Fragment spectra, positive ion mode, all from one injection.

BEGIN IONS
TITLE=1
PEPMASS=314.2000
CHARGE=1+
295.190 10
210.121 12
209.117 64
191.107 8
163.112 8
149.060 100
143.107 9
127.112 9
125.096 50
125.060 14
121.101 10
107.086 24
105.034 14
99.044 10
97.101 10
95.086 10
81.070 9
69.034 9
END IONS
By mass alone: 121.101 C9H13+, 107.086 C8H11+, 97.101 C7H13+, 95.086 C7H11+, 81.070 C6H9+. Formula: undetermined. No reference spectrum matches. Observed at 2.8 min.

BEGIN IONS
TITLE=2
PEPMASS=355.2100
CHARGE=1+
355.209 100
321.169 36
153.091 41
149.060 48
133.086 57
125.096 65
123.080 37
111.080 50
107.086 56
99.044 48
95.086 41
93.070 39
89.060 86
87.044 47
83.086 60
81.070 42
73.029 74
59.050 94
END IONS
Ion formula probably C19H31O6+. This scan alone may not settle the call. Observed at 2.8 min.
Peak assignments: 355.209 C19H31O6+ (precursor); 321.169 C18H25O5+ (loss of CH6O); 153.091 C9H13O2+; 149.060 C9H9O2+; 133.086 C6H13O3+; 125.096 C8H13O+; 123.080 C8H11O+; 111.080 C7H11O+; 107.086 C8H11+; 99.044 C5H7O2+; 95.086 C7H11+; 93.070 C7H9+; 89.060 C4H9O2+; 87.044 C4H7O2+; 83.086 C6H11+; 81.070 C6H9+; 73.029 C3H5O2+; 59.050 C3H7O+

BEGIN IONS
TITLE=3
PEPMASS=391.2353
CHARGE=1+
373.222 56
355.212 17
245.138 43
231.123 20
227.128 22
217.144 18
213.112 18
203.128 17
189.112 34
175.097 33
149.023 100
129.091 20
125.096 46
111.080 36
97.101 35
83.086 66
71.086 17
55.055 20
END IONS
Ion formula probably C19H35O8+. Observed at 2.8 min.
Peak assignments: 373.222 C19H33O7+ (loss of H2O); 355.212 C19H31O6+ (loss of 2 H2O); 245.138 C12H21O5+; 231.123 C11H19O5+; 227.128 C12H19O4+; 217.144 C11H21O4+; 213.112 C11H17O4+; 203.128 C10H19O4+; 189.112 C9H17O4+; 175.097 C8H15O4+; 149.023 C8H5O3+; 129.091 C7H13O2+; 125.096 C8H13O+; 111.080 C7H11O+; 97.101 C7H13+; 83.086 C6H11+; 71.086 C5H11+; 55.055 C4H7+

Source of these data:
Source: Homo sapiens
Instrument: Q Exactive
Time: day 3
Material: feces
Method: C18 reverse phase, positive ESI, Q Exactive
Extract: ethanol-water (9:1)
Keywords: SEED, untargeted metabolomics, fecal
Repository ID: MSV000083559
